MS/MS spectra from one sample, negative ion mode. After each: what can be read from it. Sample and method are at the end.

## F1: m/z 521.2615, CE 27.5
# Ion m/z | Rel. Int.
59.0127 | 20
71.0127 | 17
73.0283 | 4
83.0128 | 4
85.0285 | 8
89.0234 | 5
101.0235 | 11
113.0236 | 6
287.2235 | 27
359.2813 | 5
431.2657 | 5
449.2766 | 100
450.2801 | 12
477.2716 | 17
Best ion formula, uncertain: C24H41O12-. The call may need more than this one scan.
Assigned peaks: 113.0236 C5H5O3-; 287.2235 C16H31O4-; 359.2813 C20H39O5-; 431.2657 C22H39O8-; 449.2766 C22H41O9-; 477.2716 C23H41O10-

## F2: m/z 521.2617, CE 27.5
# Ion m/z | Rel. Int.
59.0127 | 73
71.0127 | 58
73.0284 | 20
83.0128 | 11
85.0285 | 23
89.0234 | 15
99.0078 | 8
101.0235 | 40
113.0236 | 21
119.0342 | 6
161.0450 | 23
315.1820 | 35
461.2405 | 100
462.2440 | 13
Best ion formula, uncertain: C24H41O12-. The call may need more than this one scan.

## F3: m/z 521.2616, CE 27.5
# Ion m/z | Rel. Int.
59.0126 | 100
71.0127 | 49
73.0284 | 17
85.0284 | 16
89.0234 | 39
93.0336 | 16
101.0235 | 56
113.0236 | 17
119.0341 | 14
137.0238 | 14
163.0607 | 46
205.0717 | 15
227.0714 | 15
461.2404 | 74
Best ion formula, uncertain: C24H41O12-. The call may need more than this one scan.

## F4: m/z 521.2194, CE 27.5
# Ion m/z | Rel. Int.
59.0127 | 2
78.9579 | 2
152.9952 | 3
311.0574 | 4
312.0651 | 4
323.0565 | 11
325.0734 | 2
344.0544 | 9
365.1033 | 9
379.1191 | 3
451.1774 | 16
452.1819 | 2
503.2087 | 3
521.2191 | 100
Mass differences fit H2O to 503.2087.

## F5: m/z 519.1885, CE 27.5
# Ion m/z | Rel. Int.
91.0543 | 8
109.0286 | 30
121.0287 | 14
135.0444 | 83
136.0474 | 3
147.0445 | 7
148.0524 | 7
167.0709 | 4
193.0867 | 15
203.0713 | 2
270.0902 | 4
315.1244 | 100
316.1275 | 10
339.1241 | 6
Formula candidates: C27H27N4O7- (86% of fragment height).

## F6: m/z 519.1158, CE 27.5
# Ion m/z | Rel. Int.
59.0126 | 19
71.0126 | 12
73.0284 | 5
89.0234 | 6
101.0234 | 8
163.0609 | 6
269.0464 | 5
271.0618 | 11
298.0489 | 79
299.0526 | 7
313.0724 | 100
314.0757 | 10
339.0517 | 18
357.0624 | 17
C24H23O13-; most likely C24H24O13 as [M-H]-. No structure assigned.
Assigned peaks: 163.0609 C6H11O5-; 269.0464 C15H9O5-; 271.0618 C15H11O5-; 298.0489 C16H10O6-•; 313.0724 C17H13O6-; 339.0517 C18H11O7-; 357.0624 C18H13O8-

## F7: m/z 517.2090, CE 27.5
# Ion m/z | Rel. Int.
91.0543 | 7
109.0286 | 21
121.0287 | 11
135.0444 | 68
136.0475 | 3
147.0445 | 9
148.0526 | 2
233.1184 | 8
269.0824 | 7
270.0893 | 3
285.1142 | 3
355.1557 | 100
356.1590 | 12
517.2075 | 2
Formula candidates: C28H29N4O6- (84% of fragment height). Mass differences fit C6H10O5 to 355.1557.

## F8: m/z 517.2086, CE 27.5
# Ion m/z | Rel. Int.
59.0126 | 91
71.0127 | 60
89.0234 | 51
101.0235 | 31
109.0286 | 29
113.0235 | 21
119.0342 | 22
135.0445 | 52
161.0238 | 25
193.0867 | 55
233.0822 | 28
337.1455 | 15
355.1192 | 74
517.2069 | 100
C27H33O10-; most likely C27H34O10 as [M-H]-. No structure assigned.
Assigned peaks: 113.0235 C5H5O3-; 119.0342 C4H7O4-; 135.0445 C8H7O2-; 161.0238 C9H5O3-; 193.0867 C11H13O3-; 233.0822 C13H13O4-; 337.1455 C21H21O4-; 355.1192 C20H19O6-; 517.2069 C27H33O10- (precursor)

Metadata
Source given for the study: Ormosia hosiei
MS platform: Q Exactive
Title: Reference metabolome of Ormosia hosiei, several tissues, redundant spectra removed
